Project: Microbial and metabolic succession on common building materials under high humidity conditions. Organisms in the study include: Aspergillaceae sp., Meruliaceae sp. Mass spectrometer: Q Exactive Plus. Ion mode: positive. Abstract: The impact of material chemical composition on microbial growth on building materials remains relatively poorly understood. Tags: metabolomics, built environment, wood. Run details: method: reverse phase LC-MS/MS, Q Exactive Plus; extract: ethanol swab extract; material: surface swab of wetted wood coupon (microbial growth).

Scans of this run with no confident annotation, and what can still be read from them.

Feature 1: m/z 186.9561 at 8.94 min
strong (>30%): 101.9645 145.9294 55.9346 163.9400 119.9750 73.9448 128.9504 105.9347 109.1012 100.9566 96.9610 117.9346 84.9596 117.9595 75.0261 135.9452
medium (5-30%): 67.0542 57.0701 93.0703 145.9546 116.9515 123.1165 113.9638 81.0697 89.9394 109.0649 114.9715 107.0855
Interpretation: Likely inorganic or metal-containing ion. Confidence 0.80.

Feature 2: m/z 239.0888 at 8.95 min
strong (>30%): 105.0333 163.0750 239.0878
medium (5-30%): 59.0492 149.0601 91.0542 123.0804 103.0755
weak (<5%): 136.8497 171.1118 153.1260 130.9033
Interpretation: Tentatively Lactone G (AA-DEG), O=C1CCCCC(=O)OCCOCCO1 (C10H16O5, [M+Na]+). Another ion of the same compound would help confirm this. Confidence 0.58.
Peaks: 239.0878 C10H16NaO5+ (precursor); 163.0750 C10H11O2+ loss of H5NaO3; 149.0601 C9H9O2+ loss of CH7NaO3; 123.0804 C8H11O+; 105.0333 C7H5O+; 103.0755 C5H11O2+; 91.0542 C7H7+; 59.0492 C3H7O+

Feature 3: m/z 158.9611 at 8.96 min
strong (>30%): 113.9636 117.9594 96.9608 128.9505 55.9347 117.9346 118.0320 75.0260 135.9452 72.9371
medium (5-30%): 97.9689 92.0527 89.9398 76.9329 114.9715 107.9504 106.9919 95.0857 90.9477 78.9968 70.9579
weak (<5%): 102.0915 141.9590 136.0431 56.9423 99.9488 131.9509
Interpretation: Likely inorganic or metal-containing ion. Confidence 0.80.

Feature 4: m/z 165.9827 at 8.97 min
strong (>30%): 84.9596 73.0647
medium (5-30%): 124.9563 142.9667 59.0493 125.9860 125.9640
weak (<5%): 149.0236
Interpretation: Likely inorganic or metal-containing ion. Confidence 0.80.

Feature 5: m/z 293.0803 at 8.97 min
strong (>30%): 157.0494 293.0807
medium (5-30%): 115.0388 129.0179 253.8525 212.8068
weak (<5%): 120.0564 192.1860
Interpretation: By mass alone: 115.0388 C5H7O3+. Formula candidates: C18H13O4+, score 0.82. If right, neutral C18H12O4, [M+H]+. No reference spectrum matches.

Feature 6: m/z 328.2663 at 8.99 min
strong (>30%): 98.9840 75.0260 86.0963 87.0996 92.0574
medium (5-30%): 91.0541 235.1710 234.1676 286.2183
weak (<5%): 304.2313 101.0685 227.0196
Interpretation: By mass alone: 91.0541 C7H7+, 86.0963 C5H12N+. Often a marker: 91.0541 (benzyl or tropylium), 86.0963 (leucine or isoleucine immonium); isomers are possible. No formula scored well. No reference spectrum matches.

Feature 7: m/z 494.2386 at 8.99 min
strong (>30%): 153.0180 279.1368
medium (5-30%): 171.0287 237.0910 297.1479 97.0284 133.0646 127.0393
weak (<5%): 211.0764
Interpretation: Best ion formula, uncertain: C25H36NO9+. Confidence 0.68.
Peaks: 297.1479 C19H21O3+; 237.0910 C16H13O2+; 171.0287 C7H7O5+; 153.0180 C7H5O4+; 133.0646 C9H9O+; 127.0393 C6H7O3+; 97.0284 C5H5O2+

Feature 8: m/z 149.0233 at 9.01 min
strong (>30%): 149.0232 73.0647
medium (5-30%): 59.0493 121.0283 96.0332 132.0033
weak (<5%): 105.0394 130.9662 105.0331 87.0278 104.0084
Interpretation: The ion is C8H5O3+. This scan alone may not settle the call.

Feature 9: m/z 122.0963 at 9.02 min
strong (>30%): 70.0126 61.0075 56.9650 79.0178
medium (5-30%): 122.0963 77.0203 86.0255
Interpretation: Best ion formula, uncertain: C8H12N+. May be an in-source fragment. Much of the strong signal is not assigned to this ion.

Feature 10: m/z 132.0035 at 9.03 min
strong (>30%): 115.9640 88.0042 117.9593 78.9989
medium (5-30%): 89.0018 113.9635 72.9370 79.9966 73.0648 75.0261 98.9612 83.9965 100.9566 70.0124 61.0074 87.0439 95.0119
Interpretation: By mass alone: 95.0119 C5H3O2+. No formula scored well. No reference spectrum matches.

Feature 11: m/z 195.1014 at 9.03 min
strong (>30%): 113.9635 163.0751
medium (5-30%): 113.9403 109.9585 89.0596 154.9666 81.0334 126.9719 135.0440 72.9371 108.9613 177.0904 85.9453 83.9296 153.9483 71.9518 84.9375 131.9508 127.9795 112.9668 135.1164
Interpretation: Ion C11H15O3+, likely [M+H]+ of C11H14O3; structure open. Much of the strong signal is not assigned to this ion.

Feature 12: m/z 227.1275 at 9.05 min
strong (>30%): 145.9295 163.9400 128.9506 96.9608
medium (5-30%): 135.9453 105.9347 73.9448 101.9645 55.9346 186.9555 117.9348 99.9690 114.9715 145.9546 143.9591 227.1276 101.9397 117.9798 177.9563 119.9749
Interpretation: Likely inorganic or metal-containing ion. Confidence 0.80.

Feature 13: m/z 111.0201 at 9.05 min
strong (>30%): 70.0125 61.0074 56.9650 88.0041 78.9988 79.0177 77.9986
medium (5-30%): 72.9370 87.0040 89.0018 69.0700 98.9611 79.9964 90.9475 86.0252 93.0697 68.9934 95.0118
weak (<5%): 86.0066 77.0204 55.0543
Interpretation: No formula scored well. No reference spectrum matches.

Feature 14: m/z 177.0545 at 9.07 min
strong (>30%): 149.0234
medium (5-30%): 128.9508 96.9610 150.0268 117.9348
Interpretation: Tentatively Monoethyl phthalate, CCOC(=O)c1ccccc1C(=O)O (C10H10O4, [M+H-H2O]+). Confidence 0.51.
Structure candidates for C10H10O4 [M+H-H2O]+, most likely first: Monoethyl phthalate, CCOC(=O)c1ccccc1C(=O)O (0.51); not listed (0.49)
Peaks: 149.0234 C8H5O3+ loss of C2H4

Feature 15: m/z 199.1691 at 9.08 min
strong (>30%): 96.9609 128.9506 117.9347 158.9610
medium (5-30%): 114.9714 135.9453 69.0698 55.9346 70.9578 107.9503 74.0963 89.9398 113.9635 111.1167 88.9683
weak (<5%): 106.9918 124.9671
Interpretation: Best ion formula, uncertain: C12H23O2+. Much of the strong signal is not assigned to this ion.

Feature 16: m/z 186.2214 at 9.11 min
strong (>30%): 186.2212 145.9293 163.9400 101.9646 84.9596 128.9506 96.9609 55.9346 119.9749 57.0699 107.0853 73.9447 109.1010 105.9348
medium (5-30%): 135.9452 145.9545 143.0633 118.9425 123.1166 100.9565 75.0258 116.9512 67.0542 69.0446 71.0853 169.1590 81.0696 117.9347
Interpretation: The ion is C12H28N+. Much of the strong signal is not assigned to this ion.

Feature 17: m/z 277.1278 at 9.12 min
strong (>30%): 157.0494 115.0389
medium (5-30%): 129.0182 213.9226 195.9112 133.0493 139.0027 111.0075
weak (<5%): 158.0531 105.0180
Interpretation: Tentatively Triethyl citrate, CCOC(=O)CC(O)(CC(=O)OCC)C(=O)OCC (C12H20O7, [M+H]+). Class: Carboxylic acids and derivatives. Confidence 0.62.
Structure candidates for C12H20O7 [M+H]+, most likely first: Triethyl citrate, CCOC(=O)CC(O)(CC(=O)OCC)C(=O)OCC (0.62); triethyl 1-hydroxypropane-1,2,3-tricarboxylate, CCOC(=O)CC(C(=O)OCC)C(O)C(=O)OCC (0.03); 2,5-diethoxy-3-ethoxycarbonyl-5-oxopentanoic acid, CCOC(=O)CC(C(=O)OCC)C(OCC)C(=O)O (0.03); not listed (0.32)
Peaks: 157.0494 C7H9O4+; 133.0493 C5H9O4+; 129.0182 C5H5O4+; 115.0389 C5H7O3+; 111.0075 C5H3O3+; 105.0180 C3H5O4+

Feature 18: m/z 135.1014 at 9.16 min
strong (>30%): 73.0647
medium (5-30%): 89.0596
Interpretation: [M+H]+ of C6H14O3, probably 2-(2-Ethoxyethoxy)ethanol, CCOCCOCCO. Class: Organooxygen compounds. Confidence 0.80.
Structure candidates for C6H14O3 [M+H]+, most likely first: 2-(2-Ethoxyethoxy)ethanol, CCOCCOCCO (0.80); not listed (0.20)
Peaks: 89.0596 C4H9O2+ loss of C2H6O; 73.0647 C4H9O+ loss of C2H6O2

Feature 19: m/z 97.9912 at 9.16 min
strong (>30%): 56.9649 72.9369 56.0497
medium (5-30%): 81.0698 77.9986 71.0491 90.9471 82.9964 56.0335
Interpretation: No formula scored well. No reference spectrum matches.
